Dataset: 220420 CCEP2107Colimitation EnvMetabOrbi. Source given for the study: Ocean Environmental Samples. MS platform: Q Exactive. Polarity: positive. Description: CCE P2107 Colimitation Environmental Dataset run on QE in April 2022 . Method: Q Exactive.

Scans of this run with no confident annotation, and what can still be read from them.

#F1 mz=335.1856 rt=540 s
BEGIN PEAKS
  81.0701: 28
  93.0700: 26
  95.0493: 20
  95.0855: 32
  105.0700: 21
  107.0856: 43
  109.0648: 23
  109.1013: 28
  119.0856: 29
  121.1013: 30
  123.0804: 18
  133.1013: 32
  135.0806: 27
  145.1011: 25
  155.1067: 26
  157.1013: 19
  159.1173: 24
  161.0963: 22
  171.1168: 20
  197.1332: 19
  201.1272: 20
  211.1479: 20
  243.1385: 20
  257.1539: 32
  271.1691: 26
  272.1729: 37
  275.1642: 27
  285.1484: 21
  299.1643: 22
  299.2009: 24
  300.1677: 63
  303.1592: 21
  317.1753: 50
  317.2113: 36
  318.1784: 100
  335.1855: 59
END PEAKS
Composition C19H27O5+; not identified further. Estimated probability 1.00.
Peaks:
- m/z 81.0701 C6H9+
- m/z 93.0700 C7H9+
- m/z 95.0493 C6H7O+
- m/z 95.0855 C7H11+
- m/z 105.0700 C8H9+
- m/z 107.0856 C8H11+
- m/z 109.0648 C7H9O+
- m/z 109.1013 C8H13+
- m/z 119.0856 C9H11+
- m/z 123.0804 C8H11O+
- m/z 135.0806 C9H11O+
- m/z 155.1067 C9H15O2+
- m/z 157.1013 C12H13+
- m/z 159.1173 C12H15+
- m/z 161.0963 C11H13O+
- m/z 171.1168 C13H15+
- m/z 197.1332 C15H17+
- m/z 201.1272 C14H17O+
- m/z 211.1479 C16H19+
- m/z 243.1385 C16H19O2+
- m/z 257.1539 C17H21O2+
- m/z 271.1691 C18H23O2+
- m/z 275.1642 C17H23O3+
- m/z 285.1484 C18H21O3+
- m/z 299.1643 C19H23O3+
- m/z 303.1592 C18H23O4+
- m/z 317.1753 C19H25O4+
- m/z 335.1855 C19H27O5+ precursor

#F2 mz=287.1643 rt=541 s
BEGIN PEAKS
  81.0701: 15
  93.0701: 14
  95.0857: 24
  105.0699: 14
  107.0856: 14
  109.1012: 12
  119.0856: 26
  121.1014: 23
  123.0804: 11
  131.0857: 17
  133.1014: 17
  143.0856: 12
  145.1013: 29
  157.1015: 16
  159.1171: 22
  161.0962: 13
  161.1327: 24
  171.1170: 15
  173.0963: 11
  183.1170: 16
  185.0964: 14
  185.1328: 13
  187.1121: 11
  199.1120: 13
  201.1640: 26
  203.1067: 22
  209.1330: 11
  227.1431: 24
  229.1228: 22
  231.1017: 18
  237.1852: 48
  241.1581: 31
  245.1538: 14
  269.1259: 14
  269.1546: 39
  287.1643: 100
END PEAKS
Composition C18H23O3+; not identified further. A better scan would help confirm this. Estimated probability 0.98.
Peaks:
- m/z 81.0701 C6H9+
- m/z 93.0701 C7H9+
- m/z 95.0857 C7H11+
- m/z 105.0699 C8H9+
- m/z 107.0856 C8H11+
- m/z 109.1012 C8H13+
- m/z 119.0856 C9H11+
- m/z 123.0804 C8H11O+
- m/z 131.0857 C10H11+
- m/z 143.0856 C11H11+
- m/z 157.1015 C12H13+
- m/z 159.1171 C12H15+
- m/z 161.0962 C11H13O+
- m/z 161.1327 C12H17+
- m/z 171.1170 C13H15+
- m/z 173.0963 C12H13O+
- m/z 183.1170 C14H15+
- m/z 185.0964 C13H13O+
- m/z 185.1328 C14H17+
- m/z 187.1121 C13H15O+
- m/z 199.1120 C14H15O+
- m/z 201.1640 C15H21+
- m/z 203.1067 C13H15O2+
- m/z 209.1330 C16H17+
- m/z 227.1431 C16H19O+
- m/z 229.1228 C15H17O2+
- m/z 231.1017 C14H15O3+
- m/z 241.1581 C17H21O+
- m/z 245.1538 C16H21O2+
- m/z 269.1546 C18H21O2+
- m/z 287.1643 C18H23O3+ precursor

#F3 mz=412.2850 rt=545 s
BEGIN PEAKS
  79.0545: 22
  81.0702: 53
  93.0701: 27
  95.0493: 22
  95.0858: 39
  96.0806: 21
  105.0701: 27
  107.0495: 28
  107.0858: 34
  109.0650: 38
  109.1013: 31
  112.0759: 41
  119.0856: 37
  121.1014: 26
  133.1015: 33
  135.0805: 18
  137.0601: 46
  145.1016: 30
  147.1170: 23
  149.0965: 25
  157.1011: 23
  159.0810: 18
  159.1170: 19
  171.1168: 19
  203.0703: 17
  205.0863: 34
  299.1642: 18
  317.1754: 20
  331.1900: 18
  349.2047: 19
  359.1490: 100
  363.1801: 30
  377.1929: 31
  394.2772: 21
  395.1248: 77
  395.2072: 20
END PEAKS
Composition C26H38NO3+; not identified further. A better scan would help confirm this. Estimated probability 0.98.
Peaks:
- m/z 79.0545 C6H7+
- m/z 81.0702 C6H9+
- m/z 93.0701 C7H9+
- m/z 95.0493 C6H7O+
- m/z 95.0858 C7H11+
- m/z 96.0806 C6H10N+
- m/z 105.0701 C8H9+
- m/z 107.0495 C7H7O+
- m/z 107.0858 C8H11+
- m/z 109.0650 C7H9O+
- m/z 109.1013 C8H13+
- m/z 112.0759 C6H10NO+
- m/z 119.0856 C9H11+
- m/z 135.0805 C9H11O+
- m/z 137.0601 C8H9O2+
- m/z 147.1170 C11H15+
- m/z 149.0965 C10H13O+
- m/z 157.1011 C12H13+
- m/z 159.0810 C11H11O+
- m/z 159.1170 C12H15+
- m/z 171.1168 C13H15+
- m/z 203.0703 C12H11O3+
- m/z 205.0863 C12H13O3+
- m/z 299.1642 C19H23O3+

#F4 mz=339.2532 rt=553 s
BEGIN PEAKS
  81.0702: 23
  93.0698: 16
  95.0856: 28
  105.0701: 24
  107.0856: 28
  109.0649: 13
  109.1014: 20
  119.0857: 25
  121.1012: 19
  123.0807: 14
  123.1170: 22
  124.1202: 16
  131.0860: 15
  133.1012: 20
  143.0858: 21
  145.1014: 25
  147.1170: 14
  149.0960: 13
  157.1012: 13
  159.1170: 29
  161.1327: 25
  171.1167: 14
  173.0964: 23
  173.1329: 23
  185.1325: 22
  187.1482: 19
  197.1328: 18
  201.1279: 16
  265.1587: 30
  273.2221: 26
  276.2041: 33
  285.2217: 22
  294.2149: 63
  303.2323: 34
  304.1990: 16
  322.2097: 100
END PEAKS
Composition C20H35O4+; not identified further. Estimated probability 1.00.
Peaks:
- m/z 81.0702 C6H9+
- m/z 93.0698 C7H9+
- m/z 95.0856 C7H11+
- m/z 105.0701 C8H9+
- m/z 107.0856 C8H11+
- m/z 109.0649 C7H9O+
- m/z 109.1014 C8H13+
- m/z 119.0857 C9H11+
- m/z 123.0807 C8H11O+
- m/z 123.1170 C9H15+
- m/z 131.0860 C10H11+
- m/z 143.0858 C11H11+
- m/z 147.1170 C11H15+
- m/z 149.0960 C10H13O+
- m/z 157.1012 C12H13+
- m/z 159.1170 C12H15+
- m/z 161.1327 C12H17+
- m/z 171.1167 C13H15+
- m/z 173.0964 C12H13O+
- m/z 173.1329 C13H17+
- m/z 185.1325 C14H17+
- m/z 273.2221 C19H29O+
- m/z 285.2217 C20H29O+
- m/z 303.2323 C20H31O2+

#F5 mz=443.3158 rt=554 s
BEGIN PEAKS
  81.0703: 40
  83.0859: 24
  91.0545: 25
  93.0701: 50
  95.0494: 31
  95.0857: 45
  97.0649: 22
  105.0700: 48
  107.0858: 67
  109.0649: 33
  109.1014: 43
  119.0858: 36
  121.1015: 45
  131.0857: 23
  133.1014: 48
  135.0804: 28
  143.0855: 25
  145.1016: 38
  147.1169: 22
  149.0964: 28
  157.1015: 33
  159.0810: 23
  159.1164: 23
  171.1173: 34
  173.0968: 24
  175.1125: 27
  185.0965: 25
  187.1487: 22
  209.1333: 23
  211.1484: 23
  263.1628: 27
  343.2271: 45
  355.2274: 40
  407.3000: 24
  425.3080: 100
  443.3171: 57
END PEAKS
Composition C28H43O4+; not identified further. Estimated probability 1.00.
Peaks:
- m/z 81.0703 C6H9+
- m/z 83.0859 C6H11+
- m/z 91.0545 C7H7+
- m/z 93.0701 C7H9+
- m/z 95.0494 C6H7O+
- m/z 95.0857 C7H11+
- m/z 97.0649 C6H9O+
- m/z 105.0700 C8H9+
- m/z 107.0858 C8H11+
- m/z 109.0649 C7H9O+
- m/z 109.1014 C8H13+
- m/z 119.0858 C9H11+
- m/z 131.0857 C10H11+
- m/z 135.0804 C9H11O+
- m/z 143.0855 C11H11+
- m/z 147.1169 C11H15+
- m/z 149.0964 C10H13O+
- m/z 157.1015 C12H13+
- m/z 159.0810 C11H11O+
- m/z 159.1164 C12H15+
- m/z 171.1173 C13H15+
- m/z 173.0968 C12H13O+
- m/z 175.1125 C12H15O+
- m/z 185.0965 C13H13O+
- m/z 187.1487 C14H19+
- m/z 209.1333 C16H17+
- m/z 211.1484 C16H19+
- m/z 343.2271 C22H31O3+
- m/z 355.2274 C23H31O3+
- m/z 443.3171 C28H43O4+ precursor

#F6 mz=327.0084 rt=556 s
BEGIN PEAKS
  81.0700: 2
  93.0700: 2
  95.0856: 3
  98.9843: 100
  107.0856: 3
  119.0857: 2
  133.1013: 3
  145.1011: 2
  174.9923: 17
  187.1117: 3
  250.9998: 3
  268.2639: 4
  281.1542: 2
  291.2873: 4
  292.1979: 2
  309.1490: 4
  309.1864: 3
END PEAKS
Tentative composition C9H19Cl3O4P+. Estimated probability 0.80.
Chance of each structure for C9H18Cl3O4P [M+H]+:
- Tris(2-chloropropyl) phosphate, CC(Cl)COP(=O)(OCC(C)Cl)OCC(C)Cl 36%
- Tris(1-chloro-2-propyl)phosphate, CC(CCl)OP(=O)(OC(C)CCl)OC(C)CCl 17%
- bis(1-chloropropan-2-yl) 2-chloropropyl phosphate, CC(Cl)COP(=O)(OC(C)CCl)OC(C)CCl 6%
- 1-chloropropan-2-yl bis(2-chloropropyl) phosphate, CC(Cl)COP(=O)(OCC(C)Cl)OC(C)CCl 4%
- Tris(3-chloropropyl) phosphate, O=P(OCCCCl)(OCCCCl)OCCCCl 4%
- not listed 33%

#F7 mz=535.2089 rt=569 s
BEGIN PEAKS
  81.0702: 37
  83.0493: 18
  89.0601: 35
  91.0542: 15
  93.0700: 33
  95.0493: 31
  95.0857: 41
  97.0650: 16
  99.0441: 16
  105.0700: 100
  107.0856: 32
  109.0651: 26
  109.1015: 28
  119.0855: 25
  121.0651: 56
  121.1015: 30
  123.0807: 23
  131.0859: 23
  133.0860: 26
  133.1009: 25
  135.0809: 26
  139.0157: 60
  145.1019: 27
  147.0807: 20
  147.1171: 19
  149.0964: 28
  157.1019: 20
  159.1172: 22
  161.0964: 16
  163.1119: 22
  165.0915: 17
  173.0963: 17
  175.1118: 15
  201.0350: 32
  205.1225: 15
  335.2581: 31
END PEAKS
Ranked ion formulas (unconfirmed): C27H36O9P+ 0.71. Assuming C27H36O9P+: fragment formulas: 205.1225 C13H17O2+, 175.1118 C12H15O+, 173.0963 C12H13O+, 165.0915 C10H13O2+, 163.1119 C11H15O+, 161.0964 C11H13O+, 159.1172 C12H15+, 157.1019 C12H13+, 149.0964 C10H13O+, 147.1171 C11H15+, 147.0807 C10H11O+, 139.0157 C3H8O4P+, 135.0809 C9H11O+, 131.0859 C10H11+, 123.0807 C8H11O+, 121.0651 C8H9O+, 119.0855 C9H11+, 109.1015 C8H13+, 109.0651 C7H9O+, 107.0856 C8H11+, 105.0700 C8H9+, 99.0441 C5H7O2+, 97.0650 C6H9O+, 95.0857 C7H11+, 95.0493 C6H7O+, 93.0700 C7H9+, 91.0542 C7H7+, 89.0601 C4H9O2+, 83.0493 C5H7O+, 81.0702 C6H9+. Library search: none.

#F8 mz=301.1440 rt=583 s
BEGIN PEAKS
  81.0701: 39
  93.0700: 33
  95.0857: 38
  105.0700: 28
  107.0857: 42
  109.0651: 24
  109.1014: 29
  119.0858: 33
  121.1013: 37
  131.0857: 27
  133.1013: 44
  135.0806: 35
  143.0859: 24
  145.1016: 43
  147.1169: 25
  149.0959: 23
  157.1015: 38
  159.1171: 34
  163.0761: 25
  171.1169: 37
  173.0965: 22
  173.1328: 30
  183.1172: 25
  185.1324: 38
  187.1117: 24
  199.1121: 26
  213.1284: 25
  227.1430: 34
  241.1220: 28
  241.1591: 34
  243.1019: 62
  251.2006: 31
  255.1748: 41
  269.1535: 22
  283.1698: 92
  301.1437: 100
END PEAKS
Composition C18H21O4+; not identified further. Estimated probability 0.91.
Peaks:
- m/z 81.0701 C6H9+
- m/z 93.0700 C7H9+
- m/z 95.0857 C7H11+
- m/z 105.0700 C8H9+
- m/z 107.0857 C8H11+
- m/z 109.0651 C7H9O+
- m/z 109.1014 C8H13+
- m/z 119.0858 C9H11+
- m/z 131.0857 C10H11+
- m/z 135.0806 C9H11O+
- m/z 143.0859 C11H11+
- m/z 147.1169 C11H15+
- m/z 149.0959 C10H13O+
- m/z 157.1015 C12H13+
- m/z 159.1171 C12H15+
- m/z 163.0761 C10H11O2+
- m/z 171.1169 C13H15+
- m/z 173.0965 C12H13O+
- m/z 173.1328 C13H17+
- m/z 183.1172 C14H15+
- m/z 185.1324 C14H17+
- m/z 187.1117 C13H15O+
- m/z 199.1121 C14H15O+
- m/z 213.1284 C15H17O+
- m/z 227.1430 C16H19O+
- m/z 241.1220 C16H17O2+
- m/z 243.1019 C15H15O3+
- m/z 301.1437 C18H21O4+ precursor
